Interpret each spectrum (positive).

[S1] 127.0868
53.0387/0.06[C4H5+]  55.0180/0.02  56.0496/0.39[C3H6N+]  57.0700/0.07[C4H9+]  67.0544/0.07[C5H7+]  69.0337/0.04[C4H5O+]  71.0493/0.03  72.0446/0.02  81.0337/0.04[C5H5O+]  81.0449/0.21[C4H5N2+]  82.0652/0.02  84.0810/1.00[C5H10N+]  90.9034/0.11  97.0079/0.03  99.0443/0.03  108.9141/0.03  109.0286/0.04  116.9663/0.04  127.0867/0.29[precursor]
-> Likely formula C6H10N2O ([M+H]+, ion C6H11N2O+). Confidence 0.90. RT 111 s.
Chance of each structure for C6H10N2O [M+H]+: C=CC1NC(=O)NC1C (in silico) (0.14); 4-ethyl-5,6-dihydro-1H-pyrimidin-2-one, CCC1=NC(=O)NCC1 (0.10); 5-ethyl-3,4-dihydro-1H-pyrimidin-2-one, CCC1=CNC(=O)NC1 (0.06); 5-ethyl-4-methyl-1,3-oxazol-2-amine, CCc1oc(N)nc1C (0.04); 4-ethyl-5-methyl-1,3-oxazol-2-amine, CCc1nc(N)oc1C (0.04); not listed (0.62)

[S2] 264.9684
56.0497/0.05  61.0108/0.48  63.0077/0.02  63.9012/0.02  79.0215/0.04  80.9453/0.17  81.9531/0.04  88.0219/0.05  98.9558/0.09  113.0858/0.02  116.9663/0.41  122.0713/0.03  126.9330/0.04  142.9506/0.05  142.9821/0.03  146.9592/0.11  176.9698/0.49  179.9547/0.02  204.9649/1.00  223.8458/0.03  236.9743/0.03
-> Likely inorganic or metal-containing ion. Confidence 0.80. RT 128 s.

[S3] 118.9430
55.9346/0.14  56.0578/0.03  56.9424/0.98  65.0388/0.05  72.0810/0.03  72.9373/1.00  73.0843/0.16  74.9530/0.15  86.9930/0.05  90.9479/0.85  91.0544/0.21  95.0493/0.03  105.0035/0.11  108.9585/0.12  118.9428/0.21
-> Likely inorganic or metal-containing ion. Confidence 0.80. RT 138 s.

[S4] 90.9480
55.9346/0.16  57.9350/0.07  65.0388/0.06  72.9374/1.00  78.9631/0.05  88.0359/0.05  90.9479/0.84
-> Precursor loses H2O to 72.9374. No formula scored well. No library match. RT 255 s.

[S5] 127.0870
55.0054/0.02  55.9346/0.07  56.0497/0.30[C3H6N+]  57.0701/0.08[C4H9+]  60.9868/0.05  62.9293/0.05  67.0179/0.02  67.0544/0.07[C5H7+]  67.9807/0.02  72.0448/0.04  78.9974/0.04  80.9930/0.03  81.0337/0.03  84.0810/1.00[C5H10N+]  85.0510/0.04  97.0079/0.17  99.0035/0.18  99.0444/0.02  109.0283/0.02  111.0235/0.06  113.0192/0.28  114.9719/0.04  116.9663/0.04  127.0868/0.32[precursor]
-> Likely formula C6H10N2O ([M+H]+, ion C6H11N2O+). Confidence 0.77. RT 955 s.
Chance of each structure for C6H10N2O [M+H]+: C=CC1NC(=O)NC1C (in silico) (0.14); 4-ethyl-5,6-dihydro-1H-pyrimidin-2-one, CCC1=NC(=O)NCC1 (0.11); 5-ethyl-3,4-dihydro-1H-pyrimidin-2-one, CCC1=CNC(=O)NC1 (0.06); 5,6-dimethyl-3,4-dihydro-1H-pyrimidin-2-one, CC1=C(C)NC(=O)NC1 (0.04); 3,3a,4,5,6,6a-hexahydro-1H-cyclopenta[d]imidazol-2-one, O=C1NC2CCCC2N1 (0.03); not listed (0.62)

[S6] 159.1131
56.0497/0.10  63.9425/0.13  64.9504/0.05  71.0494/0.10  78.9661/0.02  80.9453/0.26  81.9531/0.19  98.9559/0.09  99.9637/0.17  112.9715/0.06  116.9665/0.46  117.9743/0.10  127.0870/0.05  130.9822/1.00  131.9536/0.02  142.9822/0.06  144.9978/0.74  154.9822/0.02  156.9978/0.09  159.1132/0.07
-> Tentative composition C7H15N2O2+. The call may need more than this one scan. Much of the strong signal is not assigned to this ion. RT 1063 s.

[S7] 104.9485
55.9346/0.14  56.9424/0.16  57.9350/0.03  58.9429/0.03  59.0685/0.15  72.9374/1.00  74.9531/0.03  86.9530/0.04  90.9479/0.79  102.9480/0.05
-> Likely inorganic or metal-containing ion. Confidence 0.80. RT 1365 s.

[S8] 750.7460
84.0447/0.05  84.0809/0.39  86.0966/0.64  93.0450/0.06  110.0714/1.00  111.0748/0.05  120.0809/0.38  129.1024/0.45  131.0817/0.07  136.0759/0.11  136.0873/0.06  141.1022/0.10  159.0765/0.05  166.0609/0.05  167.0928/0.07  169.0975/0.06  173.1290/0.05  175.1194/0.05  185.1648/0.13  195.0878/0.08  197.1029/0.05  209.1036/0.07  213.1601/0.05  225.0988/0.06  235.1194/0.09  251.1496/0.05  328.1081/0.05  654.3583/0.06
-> Tentative formulas, best first: C47H96N3O3+ (79% of fragment height). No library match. RT 1705 s.

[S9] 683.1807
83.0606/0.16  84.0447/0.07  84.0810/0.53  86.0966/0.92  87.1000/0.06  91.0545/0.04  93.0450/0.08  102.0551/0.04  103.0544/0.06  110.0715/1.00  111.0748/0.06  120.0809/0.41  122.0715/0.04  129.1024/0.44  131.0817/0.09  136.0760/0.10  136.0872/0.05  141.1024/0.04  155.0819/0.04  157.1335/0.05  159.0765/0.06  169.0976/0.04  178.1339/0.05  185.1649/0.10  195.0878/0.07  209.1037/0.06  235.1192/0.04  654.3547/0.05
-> No formula scored well. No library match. RT 1708 s.

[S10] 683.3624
83.0606/0.11[C4H7N2+]  84.0446/0.05[C4H6NO+]  84.0810/0.56[C5H10N+]  86.0966/0.96[C5H12N+]  87.1000/0.06  93.0449/0.08[C5H5N2+]  95.0605/0.05[C5H7N2+]  102.0551/0.05[C4H8NO2+]  103.0544/0.08[C8H7+]  110.0714/1.00[C5H8N3+]  111.0748/0.06  120.0809/0.46[C8H10N+]  122.0714/0.05[C6H8N3+]  129.1024/0.45[C6H13N2O+]  131.0816/0.09[C5H11N2O2+]  136.0758/0.12[C8H10NO+]  141.1022/0.05[C7H13N2O+]  155.0815/0.06[C7H11N2O2+]  155.1176/0.05[C8H15N2O+]  157.1337/0.05[C8H17N2O+]  159.0765/0.06[C6H11N2O3+]  167.0930/0.08[C7H11N4O+]  169.0974/0.05[C8H13N2O2+]  185.1648/0.09[C10H21N2O+]  195.0879/0.07[C8H11N4O2+]  209.1037/0.05[C9H13N4O2+]  225.0991/0.04[C9H13N4O3+]  235.1194/0.06
-> Tentative composition C31H51N6O11+. The call may need more than this one scan. Confidence 0.54. RT 1709 s.

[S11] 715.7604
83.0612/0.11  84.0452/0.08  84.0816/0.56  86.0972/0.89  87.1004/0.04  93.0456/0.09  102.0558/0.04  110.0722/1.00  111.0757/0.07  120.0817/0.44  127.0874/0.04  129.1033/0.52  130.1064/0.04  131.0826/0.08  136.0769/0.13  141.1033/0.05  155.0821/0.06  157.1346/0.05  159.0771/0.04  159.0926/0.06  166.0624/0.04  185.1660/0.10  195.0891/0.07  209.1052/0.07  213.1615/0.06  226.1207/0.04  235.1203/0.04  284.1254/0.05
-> No formula scored well. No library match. RT 1710 s.

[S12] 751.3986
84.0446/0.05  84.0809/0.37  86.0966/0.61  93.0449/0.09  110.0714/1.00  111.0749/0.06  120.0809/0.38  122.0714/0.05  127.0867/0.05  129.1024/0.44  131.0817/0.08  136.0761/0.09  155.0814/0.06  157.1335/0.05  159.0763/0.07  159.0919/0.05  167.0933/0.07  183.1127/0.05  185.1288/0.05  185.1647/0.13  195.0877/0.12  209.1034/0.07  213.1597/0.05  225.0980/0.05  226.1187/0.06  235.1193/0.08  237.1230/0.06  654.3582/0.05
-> No formula scored well. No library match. RT 1710 s.

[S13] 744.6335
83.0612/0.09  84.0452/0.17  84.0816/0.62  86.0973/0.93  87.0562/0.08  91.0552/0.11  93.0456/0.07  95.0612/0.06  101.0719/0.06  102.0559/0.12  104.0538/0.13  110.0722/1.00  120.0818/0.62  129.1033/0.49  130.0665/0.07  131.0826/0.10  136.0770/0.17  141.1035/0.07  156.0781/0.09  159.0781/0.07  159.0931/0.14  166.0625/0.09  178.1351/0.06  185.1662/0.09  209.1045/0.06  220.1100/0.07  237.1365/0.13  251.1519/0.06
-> No formula scored well. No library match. RT 1711 s.

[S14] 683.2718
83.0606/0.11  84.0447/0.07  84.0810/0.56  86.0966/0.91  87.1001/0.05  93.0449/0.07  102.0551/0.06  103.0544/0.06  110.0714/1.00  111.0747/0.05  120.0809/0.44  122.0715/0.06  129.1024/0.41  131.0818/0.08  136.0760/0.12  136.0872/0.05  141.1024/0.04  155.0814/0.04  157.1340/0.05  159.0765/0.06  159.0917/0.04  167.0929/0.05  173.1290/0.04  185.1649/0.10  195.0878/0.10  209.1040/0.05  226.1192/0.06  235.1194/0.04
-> No formula scored well. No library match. RT 1712 s.

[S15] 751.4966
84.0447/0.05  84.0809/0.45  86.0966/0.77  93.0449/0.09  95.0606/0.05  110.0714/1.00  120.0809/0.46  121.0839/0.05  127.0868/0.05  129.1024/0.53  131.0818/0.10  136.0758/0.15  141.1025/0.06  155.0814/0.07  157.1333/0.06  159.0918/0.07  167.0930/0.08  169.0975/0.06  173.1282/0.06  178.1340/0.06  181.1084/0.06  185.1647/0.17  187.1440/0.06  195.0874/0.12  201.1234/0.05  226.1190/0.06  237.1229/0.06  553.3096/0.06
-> No formula scored well. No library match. RT 1713 s.

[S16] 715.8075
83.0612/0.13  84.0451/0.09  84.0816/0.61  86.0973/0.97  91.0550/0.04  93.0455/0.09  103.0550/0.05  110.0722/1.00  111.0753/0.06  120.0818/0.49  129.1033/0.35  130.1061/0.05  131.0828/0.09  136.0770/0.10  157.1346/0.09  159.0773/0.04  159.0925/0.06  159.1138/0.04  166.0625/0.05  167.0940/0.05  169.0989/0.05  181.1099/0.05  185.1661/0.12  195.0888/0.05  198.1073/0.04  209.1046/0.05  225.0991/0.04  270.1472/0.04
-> No formula scored well. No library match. RT 1713 s.

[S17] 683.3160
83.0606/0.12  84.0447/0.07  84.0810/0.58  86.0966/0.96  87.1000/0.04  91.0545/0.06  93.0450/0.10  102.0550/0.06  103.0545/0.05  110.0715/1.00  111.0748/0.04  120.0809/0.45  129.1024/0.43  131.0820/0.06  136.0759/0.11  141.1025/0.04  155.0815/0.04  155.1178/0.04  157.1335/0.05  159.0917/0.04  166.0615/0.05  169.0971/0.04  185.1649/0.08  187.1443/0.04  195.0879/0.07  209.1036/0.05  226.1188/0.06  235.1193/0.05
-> No formula scored well. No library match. RT 1713 s.

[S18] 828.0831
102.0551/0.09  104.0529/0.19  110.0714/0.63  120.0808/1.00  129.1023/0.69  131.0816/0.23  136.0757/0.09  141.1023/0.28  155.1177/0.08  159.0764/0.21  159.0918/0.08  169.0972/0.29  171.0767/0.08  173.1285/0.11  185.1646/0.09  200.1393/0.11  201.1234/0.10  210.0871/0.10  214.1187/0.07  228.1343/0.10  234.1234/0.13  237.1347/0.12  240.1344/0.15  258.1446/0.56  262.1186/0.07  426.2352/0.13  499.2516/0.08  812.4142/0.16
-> No formula scored well. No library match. RT 1714 s.

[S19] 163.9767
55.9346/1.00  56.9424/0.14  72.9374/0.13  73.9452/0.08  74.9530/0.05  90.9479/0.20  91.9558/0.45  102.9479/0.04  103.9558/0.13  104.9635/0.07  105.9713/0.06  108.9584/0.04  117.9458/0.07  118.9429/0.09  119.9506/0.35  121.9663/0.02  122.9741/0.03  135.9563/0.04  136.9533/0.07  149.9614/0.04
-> Likely inorganic or metal-containing ion. Confidence 0.80. RT 1716 s.

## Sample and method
Species: Mus musculus
MS platform: Orbitrap ID-X
Preparation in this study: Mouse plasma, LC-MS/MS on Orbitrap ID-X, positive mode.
Treatment: Daboia russelii venom
Material: plasma
Method: positive mode, Orbitrap ID-X
Time: 1 h
Project: Snake Metabolomics bothrops Daboia
